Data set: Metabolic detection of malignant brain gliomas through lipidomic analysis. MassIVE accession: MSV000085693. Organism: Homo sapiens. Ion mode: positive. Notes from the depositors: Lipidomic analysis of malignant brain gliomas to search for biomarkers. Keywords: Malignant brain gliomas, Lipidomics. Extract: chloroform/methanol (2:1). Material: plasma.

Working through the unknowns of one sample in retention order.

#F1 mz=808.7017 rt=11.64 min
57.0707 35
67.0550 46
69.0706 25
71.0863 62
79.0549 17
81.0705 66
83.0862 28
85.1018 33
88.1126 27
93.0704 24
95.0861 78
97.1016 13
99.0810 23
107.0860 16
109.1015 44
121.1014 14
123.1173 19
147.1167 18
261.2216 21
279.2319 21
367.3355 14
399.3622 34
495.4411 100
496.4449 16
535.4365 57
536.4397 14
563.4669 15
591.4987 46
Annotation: Tentative composition C49H94NO7+.
Peak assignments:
- m/z 591.4987 C37H67O5+
- m/z 563.4669 C35H63O5+
- m/z 535.4365 C33H59O5+
- m/z 495.4411 C31H59O4+
- m/z 399.3622 C28H47O+
- m/z 367.3355 C27H43+
- m/z 279.2319 C18H31O2+
- m/z 261.2216 C18H29O+
- m/z 147.1167 C11H15+
- m/z 123.1173 C9H15+
- m/z 121.1014 C9H13+
- m/z 109.1015 C8H13+
- m/z 107.0860 C8H11+
- m/z 99.0810 C6H11O+
- m/z 97.1016 C7H13+
- m/z 95.0861 C7H11+
- m/z 93.0704 C7H9+
- m/z 85.1018 C6H13+
- m/z 83.0862 C6H11+
- m/z 81.0705 C6H9+
- m/z 79.0549 C6H7+
- m/z 71.0863 C5H11+
- m/z 69.0706 C5H9+
- m/z 67.0550 C5H7+
- m/z 57.0707 C4H9+

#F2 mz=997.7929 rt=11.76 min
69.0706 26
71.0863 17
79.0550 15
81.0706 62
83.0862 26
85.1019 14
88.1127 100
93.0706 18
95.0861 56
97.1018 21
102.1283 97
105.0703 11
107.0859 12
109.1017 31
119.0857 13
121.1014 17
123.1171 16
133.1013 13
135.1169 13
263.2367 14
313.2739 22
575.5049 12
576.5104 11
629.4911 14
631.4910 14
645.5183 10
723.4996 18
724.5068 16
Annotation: Tentative composition C58H109O12+. This ion alone may not settle the call.
Peak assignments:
- m/z 576.5104 C37H68O4+•
- m/z 575.5049 C37H67O4+
- m/z 313.2739 C19H37O3+
- m/z 263.2367 C18H31O+
- m/z 135.1169 C10H15+
- m/z 133.1013 C10H13+
- m/z 123.1171 C9H15+
- m/z 121.1014 C9H13+
- m/z 119.0857 C9H11+
- m/z 109.1017 C8H13+
- m/z 107.0859 C8H11+
- m/z 105.0703 C8H9+
- m/z 97.1018 C7H13+
- m/z 95.0861 C7H11+
- m/z 93.0706 C7H9+
- m/z 85.1019 C6H13+
- m/z 83.0862 C6H11+
- m/z 81.0706 C6H9+
- m/z 79.0550 C6H7+
- m/z 71.0863 C5H11+
- m/z 69.0706 C5H9+

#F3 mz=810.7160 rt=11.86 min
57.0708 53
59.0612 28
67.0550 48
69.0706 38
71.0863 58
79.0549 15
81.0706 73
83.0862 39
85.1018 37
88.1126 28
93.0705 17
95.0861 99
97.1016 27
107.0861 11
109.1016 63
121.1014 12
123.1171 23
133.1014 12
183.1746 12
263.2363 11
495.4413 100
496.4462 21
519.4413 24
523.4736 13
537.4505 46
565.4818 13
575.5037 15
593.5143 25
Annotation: Tentative composition C49H96NO7+.
Peak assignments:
- m/z 593.5143 C37H69O5+
- m/z 565.4818 C35H65O5+
- m/z 537.4505 C33H61O5+
- m/z 523.4736 C33H63O4+
- m/z 495.4413 C31H59O4+
- m/z 263.2363 C18H31O+
- m/z 183.1746 C12H23O+
- m/z 133.1014 C10H13+
- m/z 123.1171 C9H15+
- m/z 121.1014 C9H13+
- m/z 109.1016 C8H13+
- m/z 107.0861 C8H11+
- m/z 97.1016 C7H13+
- m/z 95.0861 C7H11+
- m/z 93.0705 C7H9+
- m/z 85.1018 C6H13+
- m/z 83.0862 C6H11+
- m/z 81.0706 C6H9+
- m/z 79.0549 C6H7+
- m/z 71.0863 C5H11+
- m/z 69.0706 C5H9+
- m/z 67.0550 C5H7+
- m/z 57.0708 C4H9+

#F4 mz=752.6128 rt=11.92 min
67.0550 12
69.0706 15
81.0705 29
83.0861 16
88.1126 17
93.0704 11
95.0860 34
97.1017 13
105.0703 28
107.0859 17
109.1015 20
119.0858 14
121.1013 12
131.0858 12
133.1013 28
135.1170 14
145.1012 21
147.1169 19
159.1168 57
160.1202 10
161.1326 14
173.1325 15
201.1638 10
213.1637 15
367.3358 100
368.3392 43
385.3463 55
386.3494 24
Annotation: Fragments with one fitting formula: 161.1326 C12H17+, 159.1168 C12H15+, 147.1169 C11H15+, 145.1012 C11H13+, 135.1170 C10H15+, 133.1013 C10H13+, 131.0858 C10H11+, 121.1013 C9H13+, 119.0858 C9H11+, 109.1015 C8H13+, 107.0859 C8H11+, 105.0703 C8H9+, 97.1017 C7H13+, 95.0860 C7H11+, 93.0704 C7H9+, 88.1126 C5H14N+, 83.0861 C6H11+, 81.0705 C6H9+, 69.0706 C5H9+, 67.0550 C5H7+. Formula: undetermined. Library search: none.

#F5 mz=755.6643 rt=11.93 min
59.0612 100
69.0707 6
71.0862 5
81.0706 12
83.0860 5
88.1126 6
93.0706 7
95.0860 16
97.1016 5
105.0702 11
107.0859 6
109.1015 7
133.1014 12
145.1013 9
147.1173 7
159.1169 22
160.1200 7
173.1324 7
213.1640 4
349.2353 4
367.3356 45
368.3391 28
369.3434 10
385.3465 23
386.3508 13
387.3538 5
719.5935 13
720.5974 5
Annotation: Tentative composition C48H87N2O4+. This ion alone may not settle the call.
Peak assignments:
- m/z 213.1640 C16H21+
- m/z 173.1324 C13H17+
- m/z 159.1169 C12H15+
- m/z 147.1173 C11H15+
- m/z 145.1013 C11H13+
- m/z 133.1014 C10H13+
- m/z 109.1015 C8H13+
- m/z 107.0859 C8H11+
- m/z 105.0702 C8H9+
- m/z 97.1016 C7H13+
- m/z 95.0860 C7H11+
- m/z 93.0706 C7H9+
- m/z 88.1126 C5H14N+
- m/z 83.0860 C6H11+
- m/z 81.0706 C6H9+
- m/z 71.0862 C5H11+
- m/z 69.0707 C5H9+
- m/z 59.0612 C2H7N2+

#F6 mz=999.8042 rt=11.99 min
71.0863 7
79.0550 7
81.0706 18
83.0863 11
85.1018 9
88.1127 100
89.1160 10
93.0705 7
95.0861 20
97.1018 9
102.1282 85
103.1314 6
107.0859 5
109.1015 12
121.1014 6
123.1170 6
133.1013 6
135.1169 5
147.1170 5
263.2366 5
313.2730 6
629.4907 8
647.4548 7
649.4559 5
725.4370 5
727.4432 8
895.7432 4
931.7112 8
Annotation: Fragments with one fitting formula: 133.1013 C10H13+, 123.1170 C9H15+, 121.1014 C9H13+, 109.1015 C8H13+, 102.1282 C6H16N+, 97.1018 C7H13+, 95.0861 C7H11+, 93.0705 C7H9+, 88.1127 C5H14N+, 85.1018 C6H13+, 83.0863 C6H11+, 81.0706 C6H9+, 79.0550 C6H7+, 71.0863 C5H11+. Formula: undetermined. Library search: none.

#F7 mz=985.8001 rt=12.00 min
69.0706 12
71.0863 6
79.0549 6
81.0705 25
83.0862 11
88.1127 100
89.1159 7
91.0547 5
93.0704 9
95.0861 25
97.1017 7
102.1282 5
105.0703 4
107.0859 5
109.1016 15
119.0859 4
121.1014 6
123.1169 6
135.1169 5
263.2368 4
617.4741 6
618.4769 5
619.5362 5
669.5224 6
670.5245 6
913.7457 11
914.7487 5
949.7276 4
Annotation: Fragments with one fitting formula: 135.1169 C10H15+, 123.1169 C9H15+, 121.1014 C9H13+, 109.1016 C8H13+, 107.0859 C8H11+, 102.1282 C6H16N+, 97.1017 C7H13+, 95.0861 C7H11+, 93.0704 C7H9+, 91.0547 C7H7+, 88.1127 C5H14N+, 83.0862 C6H11+, 81.0705 C6H9+, 79.0549 C6H7+, 71.0863 C5H11+, 69.0706 C5H9+. Formula: undetermined. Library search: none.

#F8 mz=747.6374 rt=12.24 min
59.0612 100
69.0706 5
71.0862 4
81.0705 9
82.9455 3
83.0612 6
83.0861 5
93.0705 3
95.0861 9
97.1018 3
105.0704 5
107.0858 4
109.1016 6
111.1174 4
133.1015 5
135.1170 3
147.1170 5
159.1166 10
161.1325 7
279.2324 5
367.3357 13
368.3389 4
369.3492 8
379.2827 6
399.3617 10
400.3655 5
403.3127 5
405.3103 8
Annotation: Tentative composition C49H83N2O3+. This ion alone may not settle the call.
Peak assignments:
- m/z 405.3103 C24H41N2O3+
- m/z 403.3127 C28H39N2+
- m/z 369.3492 C22H45N2O2+
- m/z 279.2324 C18H31O2+
- m/z 161.1325 C12H17+
- m/z 159.1166 C12H15+
- m/z 147.1170 C11H15+
- m/z 133.1015 C10H13+
- m/z 109.1016 C8H13+
- m/z 107.0858 C8H11+
- m/z 105.0704 C8H9+
- m/z 95.0861 C7H11+
- m/z 83.0861 C6H11+
- m/z 83.0612 C4H7N2+
- m/z 81.0705 C6H9+
- m/z 69.0706 C5H9+
- m/z 59.0612 C2H7N2+

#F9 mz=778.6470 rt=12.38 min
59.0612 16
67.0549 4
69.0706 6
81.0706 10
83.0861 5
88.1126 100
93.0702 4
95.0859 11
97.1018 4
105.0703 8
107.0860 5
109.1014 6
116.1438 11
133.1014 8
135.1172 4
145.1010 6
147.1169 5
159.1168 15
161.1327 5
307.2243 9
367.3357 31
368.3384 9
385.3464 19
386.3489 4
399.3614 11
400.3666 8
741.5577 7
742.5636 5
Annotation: Fragments with one fitting formula: 159.1168 C12H15+, 147.1169 C11H15+, 133.1014 C10H13+, 116.1438 C7H18N+, 109.1014 C8H13+, 105.0703 C8H9+, 95.0859 C7H11+, 88.1126 C5H14N+, 81.0706 C6H9+, 69.0706 C5H9+, 59.0612 C2H7N2+. Formula: undetermined. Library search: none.

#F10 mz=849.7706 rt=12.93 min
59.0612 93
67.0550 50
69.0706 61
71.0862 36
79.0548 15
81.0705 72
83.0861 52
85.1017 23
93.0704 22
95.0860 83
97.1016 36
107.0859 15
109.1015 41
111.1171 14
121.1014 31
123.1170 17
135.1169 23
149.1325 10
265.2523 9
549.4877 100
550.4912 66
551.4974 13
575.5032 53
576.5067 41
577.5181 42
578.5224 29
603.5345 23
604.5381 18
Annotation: Tentative composition C53H102NO6+.

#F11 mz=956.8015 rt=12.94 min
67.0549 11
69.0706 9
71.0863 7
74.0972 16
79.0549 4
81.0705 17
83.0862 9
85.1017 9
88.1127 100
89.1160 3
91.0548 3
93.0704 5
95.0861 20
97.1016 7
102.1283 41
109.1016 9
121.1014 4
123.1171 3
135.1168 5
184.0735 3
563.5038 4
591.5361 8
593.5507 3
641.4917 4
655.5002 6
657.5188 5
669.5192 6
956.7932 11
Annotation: Tentative composition C63H106NO5+. This ion alone may not settle the call.
Peak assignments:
- m/z 591.5361 C38H71O4+
- m/z 135.1168 C10H15+
- m/z 121.1014 C9H13+
- m/z 109.1016 C8H13+
- m/z 102.1283 C6H16N+
- m/z 97.1016 C7H13+
- m/z 95.0861 C7H11+
- m/z 93.0704 C7H9+
- m/z 88.1127 C5H14N+
- m/z 85.1017 C6H13+
- m/z 83.0862 C6H11+
- m/z 81.0705 C6H9+
- m/z 74.0972 C4H12N+
- m/z 71.0863 C5H11+
- m/z 69.0706 C5H9+
- m/z 67.0549 C5H7+

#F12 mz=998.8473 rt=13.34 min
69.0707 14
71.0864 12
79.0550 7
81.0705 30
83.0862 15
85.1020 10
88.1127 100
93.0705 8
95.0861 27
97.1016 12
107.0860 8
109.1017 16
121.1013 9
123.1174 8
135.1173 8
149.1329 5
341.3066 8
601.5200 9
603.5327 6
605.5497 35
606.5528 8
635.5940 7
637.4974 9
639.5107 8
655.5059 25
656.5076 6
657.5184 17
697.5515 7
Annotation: Fragments with one fitting formula: 149.1329 C11H17+, 135.1173 C10H15+, 123.1174 C9H15+, 121.1013 C9H13+, 109.1017 C8H13+, 107.0860 C8H11+, 97.1016 C7H13+, 95.0861 C7H11+, 93.0705 C7H9+, 88.1127 C5H14N+, 85.1020 C6H13+, 83.0862 C6H11+, 81.0705 C6H9+, 79.0550 C6H7+, 71.0864 C5H11+, 69.0707 C5H9+. Formula: undetermined. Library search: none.

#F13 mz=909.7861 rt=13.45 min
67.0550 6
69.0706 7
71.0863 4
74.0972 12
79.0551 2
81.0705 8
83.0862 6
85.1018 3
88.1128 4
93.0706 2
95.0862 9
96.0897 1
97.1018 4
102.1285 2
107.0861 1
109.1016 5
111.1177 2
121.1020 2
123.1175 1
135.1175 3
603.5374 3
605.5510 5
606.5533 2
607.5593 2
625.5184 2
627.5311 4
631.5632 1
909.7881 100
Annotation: The ion is C57H106NaO6+.
Peak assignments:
- m/z 909.7881 precursor
- m/z 631.5632 C39H76NaO4+
- m/z 627.5311 C39H72NaO4+
- m/z 625.5184 C39H70NaO4+
- m/z 135.1175 C10H15+
- m/z 123.1175 C9H15+
- m/z 121.1020 C9H13+
- m/z 111.1177 C8H15+
- m/z 109.1016 C8H13+
- m/z 107.0861 C8H11+
- m/z 97.1018 C7H13+
- m/z 95.0862 C7H11+
- m/z 93.0706 C7H9+
- m/z 85.1018 C6H13+
- m/z 83.0862 C6H11+
- m/z 81.0705 C6H9+
- m/z 79.0551 C6H7+
- m/z 71.0863 C5H11+
- m/z 69.0706 C5H9+
- m/z 67.0550 C5H7+

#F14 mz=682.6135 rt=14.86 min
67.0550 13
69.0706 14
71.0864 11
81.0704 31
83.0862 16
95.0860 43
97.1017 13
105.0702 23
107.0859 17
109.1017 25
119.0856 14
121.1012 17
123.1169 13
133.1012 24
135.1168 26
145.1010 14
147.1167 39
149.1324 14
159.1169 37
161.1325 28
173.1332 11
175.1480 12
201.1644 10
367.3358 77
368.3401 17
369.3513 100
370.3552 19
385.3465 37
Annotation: Likely the lipid CE 18:2;O (C45H76O3, [M+NH4]+).
Peak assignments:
- m/z 385.3465 C27H45O+
- m/z 369.3513 C27H45+
- m/z 367.3358 C27H43+
- m/z 201.1644 C15H21+
- m/z 175.1480 C13H19+
- m/z 173.1332 C13H17+
- m/z 161.1325 C12H17+
- m/z 159.1169 C12H15+
- m/z 149.1324 C11H17+
- m/z 147.1167 C11H15+
- m/z 145.1010 C11H13+
- m/z 135.1168 C10H15+
- m/z 133.1012 C10H13+
- m/z 123.1169 C9H15+
- m/z 121.1012 C9H13+
- m/z 119.0856 C9H11+
- m/z 109.1017 C8H13+
- m/z 107.0859 C8H11+
- m/z 105.0702 C8H9+
- m/z 97.1017 C7H13+
- m/z 95.0860 C7H11+
- m/z 83.0862 C6H11+
- m/z 81.0704 C6H9+
- m/z 71.0864 C5H11+
- m/z 69.0706 C5H9+
- m/z 67.0550 C5H7+

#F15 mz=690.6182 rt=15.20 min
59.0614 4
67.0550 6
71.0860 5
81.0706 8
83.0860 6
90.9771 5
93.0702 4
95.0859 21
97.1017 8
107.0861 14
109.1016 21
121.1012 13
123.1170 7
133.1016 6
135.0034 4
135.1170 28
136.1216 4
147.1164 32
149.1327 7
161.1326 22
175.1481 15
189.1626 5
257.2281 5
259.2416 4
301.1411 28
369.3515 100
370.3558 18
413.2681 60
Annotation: A weak lead: CE 20:4, C47H76O2, [M+NH4]+.
Peak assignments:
- m/z 369.3515 C27H45+
- m/z 259.2416 C19H31+
- m/z 257.2281 C19H29+
- m/z 175.1481 C13H19+
- m/z 161.1326 C12H17+
- m/z 149.1327 C11H17+
- m/z 147.1164 C11H15+
- m/z 135.1170 C10H15+
- m/z 133.1016 C10H13+
- m/z 123.1170 C9H15+
- m/z 121.1012 C9H13+
- m/z 109.1016 C8H13+
- m/z 107.0861 C8H11+
- m/z 97.1017 C7H13+
- m/z 95.0859 C7H11+
- m/z 93.0702 C7H9+
- m/z 83.0860 C6H11+
- m/z 81.0706 C6H9+
- m/z 71.0860 C5H11+
- m/z 67.0550 C5H7+

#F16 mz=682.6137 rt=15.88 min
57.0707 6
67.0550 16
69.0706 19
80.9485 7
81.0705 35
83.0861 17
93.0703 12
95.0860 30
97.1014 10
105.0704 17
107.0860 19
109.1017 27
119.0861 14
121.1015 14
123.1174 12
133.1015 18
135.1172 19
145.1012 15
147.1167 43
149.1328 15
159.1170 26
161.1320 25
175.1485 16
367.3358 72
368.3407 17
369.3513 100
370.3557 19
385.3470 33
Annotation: Likely the lipid CE 18:2;O (C45H76O3, [M+NH4]+).
Peak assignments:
- m/z 385.3470 C27H45O+
- m/z 369.3513 C27H45+
- m/z 367.3358 C27H43+
- m/z 175.1485 C13H19+
- m/z 161.1320 C12H17+
- m/z 159.1170 C12H15+
- m/z 149.1328 C11H17+
- m/z 147.1167 C11H15+
- m/z 145.1012 C11H13+
- m/z 135.1172 C10H15+
- m/z 133.1015 C10H13+
- m/z 123.1174 C9H15+
- m/z 121.1015 C9H13+
- m/z 119.0861 C9H11+
- m/z 109.1017 C8H13+
- m/z 107.0860 C8H11+
- m/z 105.0704 C8H9+
- m/z 97.1014 C7H13+
- m/z 95.0860 C7H11+
- m/z 93.0703 C7H9+
- m/z 83.0861 C6H11+
- m/z 81.0705 C6H9+
- m/z 69.0706 C5H9+
- m/z 67.0550 C5H7+
- m/z 57.0707 C4H9+

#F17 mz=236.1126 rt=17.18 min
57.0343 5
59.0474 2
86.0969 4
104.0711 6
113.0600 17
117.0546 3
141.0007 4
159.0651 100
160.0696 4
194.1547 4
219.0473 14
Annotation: Likely triacetin, CC(=O)OCC(COC(C)=O)OC(C)=O or a close isomer (C9H14O6, [M+NH4]+).
Peak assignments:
- m/z 159.0651 C7H11O4+ (loss of C2H7NO2)
- m/z 113.0600 C6H9O2+
- m/z 57.0343 C3H5O+
Chance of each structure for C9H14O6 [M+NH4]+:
- triacetin, CC(=O)OCC(COC(C)=O)OC(C)=O (42%)
- 1,1-diacetyloxypropan-2-yl acetate, CC(=O)OC(C)C(OC(C)=O)OC(C)=O (4%)
- not listed (54%)
